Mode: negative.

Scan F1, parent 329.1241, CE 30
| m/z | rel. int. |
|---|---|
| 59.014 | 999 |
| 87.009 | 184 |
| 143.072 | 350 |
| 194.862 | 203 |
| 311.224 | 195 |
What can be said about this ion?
Best ion formula, uncertain: C15H21O8-. A better scan would help confirm this. (p = 0.89) The spectrum may be mixed. RT 288 s.

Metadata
Species: Caenorhabditis elegans
MS platform: Thermo Orbitrap ID-X Tribrid
Run details: method: negative mode lipidomics, C18; material: whole worms (day 1 adults); medium: NGM plates with OP50, 51 mM NaCl; time: day 1 adult; genotype: osm-8(dr170) mutant; sample source: C.Elegans tissue
Study: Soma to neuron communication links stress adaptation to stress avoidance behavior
